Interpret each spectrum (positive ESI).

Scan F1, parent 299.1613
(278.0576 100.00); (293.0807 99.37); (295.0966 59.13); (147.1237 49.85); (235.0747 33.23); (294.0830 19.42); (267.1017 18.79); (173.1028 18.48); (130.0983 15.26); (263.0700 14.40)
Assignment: Low-mass fragments fit 147.1237 C5H15N4O+. Retention time: 3.4 min.

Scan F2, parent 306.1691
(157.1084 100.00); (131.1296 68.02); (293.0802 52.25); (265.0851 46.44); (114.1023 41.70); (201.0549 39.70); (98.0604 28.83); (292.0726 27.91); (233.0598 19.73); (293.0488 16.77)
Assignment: Low-mass fragments fit 157.1084 C6H13N4O+, 131.1296 C5H15N4+, 114.1023 C5H12N3+, 98.0604 C5H8NO+. Retention time: 3.6 min.

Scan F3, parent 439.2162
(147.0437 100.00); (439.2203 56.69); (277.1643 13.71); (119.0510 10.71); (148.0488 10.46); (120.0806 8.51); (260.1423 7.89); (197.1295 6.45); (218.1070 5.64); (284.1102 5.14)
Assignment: Neutral losses: C6H10O5 to 277.1643. Low-mass fragments fit 120.0806 C8H10N+. Retention time: 1.1 min.

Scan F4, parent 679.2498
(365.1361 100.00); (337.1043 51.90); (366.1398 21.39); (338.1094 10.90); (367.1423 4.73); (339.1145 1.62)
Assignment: Tentative formulas, best first: C27H43N4O14S+ (score 0.20, explains 100%). Retention time: 6.2 min.

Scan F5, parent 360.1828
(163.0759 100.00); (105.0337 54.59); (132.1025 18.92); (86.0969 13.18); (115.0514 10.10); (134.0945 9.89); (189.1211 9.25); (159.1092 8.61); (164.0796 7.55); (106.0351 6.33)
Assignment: Low-mass fragments fit 132.1025 C6H14NO2+, 86.0969 C5H12N+. Retention time: 0.7 min.

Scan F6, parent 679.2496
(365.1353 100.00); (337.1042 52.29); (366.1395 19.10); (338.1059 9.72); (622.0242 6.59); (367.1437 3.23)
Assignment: Tentative formulas, best first: C35H39N2O12+ (score 0.17, explains 91%). Retention time: 1.3 min.

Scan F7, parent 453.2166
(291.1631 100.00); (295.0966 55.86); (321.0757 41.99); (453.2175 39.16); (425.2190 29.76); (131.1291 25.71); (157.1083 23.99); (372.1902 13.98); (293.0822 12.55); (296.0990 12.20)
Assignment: Neutral losses: C6H10O5 to 291.1631. Low-mass fragments fit 157.1083 C6H13N4O+, 131.1291 C5H15N4+. Retention time: 3.1 min.

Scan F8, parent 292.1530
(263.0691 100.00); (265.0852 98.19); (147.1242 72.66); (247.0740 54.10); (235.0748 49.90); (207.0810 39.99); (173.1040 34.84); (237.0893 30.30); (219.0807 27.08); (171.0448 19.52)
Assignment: Low-mass fragments fit 147.1242 C5H15N4O+. Retention time: 3.3 min.

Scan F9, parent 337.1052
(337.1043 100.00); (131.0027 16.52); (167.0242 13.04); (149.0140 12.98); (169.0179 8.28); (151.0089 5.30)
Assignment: Ion formula C18H18NaO5+; adduct and structure open. Another ion of the same compound would help confirm this. Retention time: 6.3 min.

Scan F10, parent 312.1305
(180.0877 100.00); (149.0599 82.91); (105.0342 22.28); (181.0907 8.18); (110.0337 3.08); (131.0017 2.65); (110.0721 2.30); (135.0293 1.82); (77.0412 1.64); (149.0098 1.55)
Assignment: Tentatively N2,N2-Dimethylguanosine, CN(C)c1nc2c(ncn2C2OC(CO)C(O)C2O)c(=O)[nH]1 (C12H17N5O5, [M+H]+). Estimated probability 0.68. Retention time: 0.7 min.
Peak assignments: 105.0342 C7H5O+ | 149.0599 C9H9O2+ | 180.0877 C7H10N5O+
Chance of each structure for C12H17N5O5 [M+H]+: 68% N2,N2-Dimethylguanosine, CN(C)c1nc2c(ncn2C2OC(CO)C(O)C2O)c(=O)[nH]1 | 32% something else

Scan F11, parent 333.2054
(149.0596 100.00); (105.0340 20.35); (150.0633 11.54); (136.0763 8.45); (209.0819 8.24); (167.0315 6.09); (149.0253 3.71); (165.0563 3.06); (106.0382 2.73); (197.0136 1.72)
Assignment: C20H29O4+; most likely C20H28O4 as [M+H]+. No structure assigned. This scan alone may not settle the call. Estimated probability 0.81. Retention time: 6.1 min.
Peak assignments: 105.0340 C7H5O+ | 149.0596 C9H9O2+ | 209.0819 C11H13O4+
Chance of each structure for C20H28O4 [M+H]+: 16% Hulupone, CC(C)=CCC1(CC=C(C)C)C(=O)C(O)=C(C(=O)CC(C)C)C1=O | 84% something else

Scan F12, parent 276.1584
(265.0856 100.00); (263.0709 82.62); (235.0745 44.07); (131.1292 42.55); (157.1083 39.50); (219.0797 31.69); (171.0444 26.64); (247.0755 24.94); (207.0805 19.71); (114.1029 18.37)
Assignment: Low-mass fragments fit 157.1083 C6H13N4O+, 131.1292 C5H15N4+, 114.1029 C5H12N3+. Retention time: 3.5 min.

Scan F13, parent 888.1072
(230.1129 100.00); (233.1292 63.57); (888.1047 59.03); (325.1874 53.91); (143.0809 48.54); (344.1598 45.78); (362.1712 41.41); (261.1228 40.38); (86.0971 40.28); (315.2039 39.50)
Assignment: Low-mass fragments fit 86.0971 C5H12N+. Commonly read as 86.0971 (leucine or isoleucine immonium), though other structures fit. Retention time: 4.2 min.

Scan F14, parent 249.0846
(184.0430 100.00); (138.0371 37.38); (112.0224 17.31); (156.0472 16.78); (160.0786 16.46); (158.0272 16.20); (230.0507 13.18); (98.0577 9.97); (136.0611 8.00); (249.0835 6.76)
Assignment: Ion formula C10H14N2NaO4+; adduct and structure open. Another ion of the same compound would help confirm this. Much of the strong signal is not assigned to this ion. Retention time: 0.6 min.

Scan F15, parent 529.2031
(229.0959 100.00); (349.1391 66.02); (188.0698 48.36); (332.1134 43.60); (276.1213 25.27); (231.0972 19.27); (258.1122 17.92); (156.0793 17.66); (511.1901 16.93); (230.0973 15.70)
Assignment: C23H33N2O12+; most likely C23H32N2O12 as [M+H]+. No structure assigned. Estimated probability 0.99. Retention time: 0.8 min.
Peak assignments: 188.0698 C11H10NO2+ | 231.0972 C9H15N2O5+ | 258.1122 C15H16NO3+ | 332.1134 C17H18NO6+ | 349.1391 C17H21N2O6+

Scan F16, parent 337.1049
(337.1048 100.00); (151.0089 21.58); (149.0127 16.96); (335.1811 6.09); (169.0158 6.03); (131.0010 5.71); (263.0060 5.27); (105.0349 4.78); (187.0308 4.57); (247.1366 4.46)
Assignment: Ion formula C18H18NaO5+; adduct and structure open. Another ion of the same compound would help confirm this. Retention time: 5.2 min.

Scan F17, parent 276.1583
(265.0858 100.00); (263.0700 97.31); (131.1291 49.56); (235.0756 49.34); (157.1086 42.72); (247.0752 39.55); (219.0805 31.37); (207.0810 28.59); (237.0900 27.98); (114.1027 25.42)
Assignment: Low-mass fragments fit 157.1086 C6H13N4O+, 131.1291 C5H15N4+, 114.1027 C5H12N3+. Retention time: 3.5 min.

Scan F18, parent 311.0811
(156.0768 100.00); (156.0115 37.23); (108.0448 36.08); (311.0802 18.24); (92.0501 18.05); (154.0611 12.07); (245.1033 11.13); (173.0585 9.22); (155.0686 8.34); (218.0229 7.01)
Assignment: Likely Sulfadimethoxine, COc1cc(NS(=O)(=O)c2ccc(N)cc2)nc(OC)n1 (C12H14N4O4S, [M+H]+). Estimated probability 0.79. Retention time: 4.4 min.
Peak assignments: 92.0501 C6H6N+ (*c1ccc(N)cc1) | 108.0448 C6H6NO+ | 154.0611 C6H8N3O2+ (*Nc1cc(OC)nc(OC)n1) | 156.0115 C6H6NO2S+ (*S(=O)(=O)c1ccc(N)cc1) | 156.0768 C6H10N3O2+ (*Nc1cc(OC)nc(OC)n1) | 218.0229 C6H8N3O4S+ (*S(=O)(=O)Nc1cc(OC)nc(OC)n1) | 245.1033 C12H13N4O2+ (loss of H2O2S) | 311.0802 C12H15N4O4S+ precursor
Chance of each structure for C12H14N4O4S [M+H]+: 79% Sulfadimethoxine, COc1cc(NS(=O)(=O)c2ccc(N)cc2)nc(OC)n1 | 9% sulphamoprine, COc1cc(OC)nc(NS(=O)(=O)c2ccc(N)cc2)n1 | 5% Sulfadoxine, COc1ncnc(NS(=O)(=O)c2ccc(N)cc2)c1OC | 7% something else

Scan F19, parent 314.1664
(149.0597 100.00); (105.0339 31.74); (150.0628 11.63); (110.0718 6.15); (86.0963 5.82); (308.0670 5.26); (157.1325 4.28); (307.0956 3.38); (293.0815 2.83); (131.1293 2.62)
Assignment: Low-mass fragments fit 110.0718 C5H8N3+, 86.0963 C5H12N+. Retention time: 3.4 min.

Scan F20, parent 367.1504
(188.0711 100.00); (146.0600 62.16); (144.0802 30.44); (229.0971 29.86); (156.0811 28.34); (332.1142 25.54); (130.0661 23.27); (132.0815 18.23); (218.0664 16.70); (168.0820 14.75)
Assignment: Likely 1-beta-D-Glucopyranosyl-L-tryptophan, NC(Cc1cn(C2OC(CO)C(O)C(O)C2O)c2ccccc12)C(=O)O (C17H22N2O7, [M+H]+). Estimated probability 0.71. Retention time: 0.9 min.
Peak assignments: 130.0661 C9H8N+ indolylmethyl (quinolinium) | 132.0815 C9H10N+ | 144.0802 C10H10N+ | 146.0600 C9H8NO+ | 156.0811 C11H10N+ | 188.0711 C11H10NO2+ | 218.0664 C8H12NO6+ | 229.0971 C13H13N2O2+ | 332.1142 C17H18NO6+ (loss of H2O + NH3)
Chance of each structure for C17H22N2O7 [M+H]+: 71% 1-beta-D-Glucopyranosyl-L-tryptophan, NC(Cc1cn(C2OC(CO)C(O)C(O)C2O)c2ccccc12)C(=O)O | 9% Tryptophan 2-C-mannoside, NC(Cc1c(C2OC(CO)C(O)C(O)C2O)[nH]c2ccccc12)C(=O)O | 20% something else

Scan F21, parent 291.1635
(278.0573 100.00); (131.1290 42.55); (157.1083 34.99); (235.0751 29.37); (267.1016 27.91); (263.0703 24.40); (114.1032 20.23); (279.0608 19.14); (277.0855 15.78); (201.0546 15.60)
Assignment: Low-mass fragments fit 131.1290 C5H15N4+, 114.1032 C5H12N3+. Retention time: 3.5 min.

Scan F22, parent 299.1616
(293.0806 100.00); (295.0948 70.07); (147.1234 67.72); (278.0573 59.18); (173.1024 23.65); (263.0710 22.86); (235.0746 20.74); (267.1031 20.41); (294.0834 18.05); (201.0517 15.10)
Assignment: No confident match or formula. Retention time: 3.4 min.

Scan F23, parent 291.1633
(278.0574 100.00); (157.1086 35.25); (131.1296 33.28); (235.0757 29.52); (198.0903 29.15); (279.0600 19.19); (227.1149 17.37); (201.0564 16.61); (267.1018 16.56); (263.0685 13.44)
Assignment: Low-mass fragments fit 131.1296 C5H15N4+. Retention time: 3.3 min.

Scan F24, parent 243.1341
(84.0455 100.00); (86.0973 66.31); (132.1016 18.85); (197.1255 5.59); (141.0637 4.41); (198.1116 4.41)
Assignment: Tentative composition C11H19N2O4+. This spectrum alone may not be enough to confirm it. Retention time: 3.0 min.

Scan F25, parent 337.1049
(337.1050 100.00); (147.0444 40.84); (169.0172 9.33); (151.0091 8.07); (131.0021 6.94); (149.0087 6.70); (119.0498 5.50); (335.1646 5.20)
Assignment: Likely Diethylene glycol dibenzoate, O=C(OCCOCCOC(=O)c1ccccc1)c1ccccc1 (C18H18O5, [M+Na]+). Another ion of the same compound would help confirm this. Estimated probability 0.78. Retention time: 1.6 min.
Peak assignments: 119.0498 C8H7O+ | 147.0444 C9H7O2+ | 337.1050 C18H18NaO5+ precursor

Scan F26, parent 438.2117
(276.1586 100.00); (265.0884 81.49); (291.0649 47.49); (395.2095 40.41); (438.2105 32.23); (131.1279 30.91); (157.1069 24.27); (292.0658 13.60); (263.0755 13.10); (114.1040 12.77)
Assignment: Neutral losses: C6H10O5 to 276.1586. Retention time: 3.2 min.

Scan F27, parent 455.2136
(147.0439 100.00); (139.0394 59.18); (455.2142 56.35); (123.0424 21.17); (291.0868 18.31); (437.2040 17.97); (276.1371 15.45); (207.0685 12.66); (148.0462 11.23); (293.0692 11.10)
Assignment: Neutral losses: H2O to 437.2040. Low-mass fragments fit 139.0394 C7H7O3+. Retention time: 0.7 min.

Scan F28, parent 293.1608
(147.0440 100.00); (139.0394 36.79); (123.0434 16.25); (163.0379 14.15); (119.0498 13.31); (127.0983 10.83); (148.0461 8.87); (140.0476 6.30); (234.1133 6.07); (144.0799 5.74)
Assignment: C14H21N4O3+; most likely C14H20N4O3 as [M+H]+. No structure assigned. Likely class: Cinnamic acids and derivatives. This scan alone may not settle the call. Estimated probability 0.89. Retention time: 1.7 min.
Peak assignments: 119.0498 C8H7O+ | 123.0434 C7H7O2+ | 127.0983 C5H11N4+ | 139.0394 C7H7O3+ | 147.0440 C9H7O2+ | 163.0379 C7H5N3O2+• | 234.1133 C13H16NO3+ (loss of CH5N3)
Chance of each structure for C14H20N4O3 [M+H]+: 22% N=C(N)NCC(O)CCNC(=O)C=Cc1ccc(O)cc1 | 3% NC(N)=NCCC(O)CNC(=O)C=Cc1ccc(O)cc1 | 75% something else

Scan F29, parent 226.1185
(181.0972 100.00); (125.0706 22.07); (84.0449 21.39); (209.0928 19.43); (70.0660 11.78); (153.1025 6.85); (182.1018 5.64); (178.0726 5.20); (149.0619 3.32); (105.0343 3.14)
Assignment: C10H16N3O3+; most likely C10H15N3O3 as [M+H]+. No structure assigned. Likely class: Carboxylic acids and derivatives. Estimated probability 0.81. Retention time: 0.5 min.
Peak assignments: 70.0660 C4H8N+ | 84.0449 C4H6NO+ | 125.0706 C6H9N2O+ | 153.1025 C8H13N2O+ (loss of C2H3NO2) | 181.0972 C9H13N2O2+ (loss of CH3NO) | 209.0928 C10H13N2O3+ (loss of NH3)
Chance of each structure: 17% NC(=O)CCC1NC(=O)C2CCCN2C1=O as [M+H]+ (in silico) | 6% NC(=O)C1CCC(=O)N2CCCC2C(=O)N1 as [M+H]+ | 3% 1,7-diazatricyclo[7.3.0.03,7]dodecane-2,6,8-trione, O=C1C2CCC(=O)N2C(=O)C2CCCN12 as [M+NH4]+ | 74% something else

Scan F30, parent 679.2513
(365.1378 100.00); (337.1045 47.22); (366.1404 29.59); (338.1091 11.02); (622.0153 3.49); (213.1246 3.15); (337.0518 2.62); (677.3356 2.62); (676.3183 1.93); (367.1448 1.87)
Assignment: Tentative formulas, best first: C38H40NaO10+ (score 0.44, explains 82%). Retention time: 4.7 min.

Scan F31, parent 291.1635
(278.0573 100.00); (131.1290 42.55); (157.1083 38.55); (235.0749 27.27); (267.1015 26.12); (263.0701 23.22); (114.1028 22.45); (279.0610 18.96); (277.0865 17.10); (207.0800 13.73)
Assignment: Low-mass fragments fit 131.1290 C5H15N4+, 114.1028 C5H12N3+. Retention time: 3.5 min.

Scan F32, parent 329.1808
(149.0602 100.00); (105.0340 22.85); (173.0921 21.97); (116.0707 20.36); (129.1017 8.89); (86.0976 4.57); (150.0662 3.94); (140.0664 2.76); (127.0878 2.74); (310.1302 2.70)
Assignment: Low-mass fragments fit 173.0921 C7H13N2O3+, 116.0707 C5H10NO2+. Retention time: 0.7 min.

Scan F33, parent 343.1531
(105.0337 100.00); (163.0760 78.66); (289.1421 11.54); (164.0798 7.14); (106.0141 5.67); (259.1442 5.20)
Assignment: Likely Di(propylene glycol) dibenzoate, CC(COCC(C)OC(=O)c1ccccc1)OC(=O)c1ccccc1 or a close isomer (C20H22O5, [M+H]+). Likely class: Benzene and substituted derivatives. Estimated probability 0.82. Retention time: 4.6 min.
Peak assignments: 105.0337 C7H5O+ | 163.0760 C10H11O2+
Chance of each structure for C20H22O5 [M+H]+: 30% Di(propylene glycol) dibenzoate, CC(COCC(C)OC(=O)c1ccccc1)OC(=O)c1ccccc1 | 11% 2-(2-benzoyloxypropoxy)propyl benzoate, CC(COC(=O)c1ccccc1)OCC(C)OC(=O)c1ccccc1 | 10% 3-(3-benzoyloxypropoxy)propyl benzoate, O=C(OCCCOCCCOC(=O)c1ccccc1)c1ccccc1 | 9% 2-(1-benzoyloxypropan-2-yloxy)propyl benzoate, CC(COC(=O)c1ccccc1)OC(C)COC(=O)c1ccccc1 | 40% something else

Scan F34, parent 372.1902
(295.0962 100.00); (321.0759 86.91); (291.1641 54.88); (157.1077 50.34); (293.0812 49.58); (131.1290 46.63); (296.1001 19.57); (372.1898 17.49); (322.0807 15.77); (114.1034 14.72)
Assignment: Low-mass fragments fit 131.1290 C5H15N4+. Retention time: 3.2 min.

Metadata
Source given for the study: food fermentation metagenome
MS platform: maXis
Preparation in this study: Ethanol extraction of fermented liquids; C18 reversed-phase UHPLC, Bruker maXis Impact, positive polarity LC-MS/MS.
Sample: food ontology: grain_fermented; extract: ethanol; material: Beer; setting: beverage; method: C18 RP-UHPLC, positive mode, maXis Impact
Study: GFOP - Food - Plate3 fermentedLQ
Accession: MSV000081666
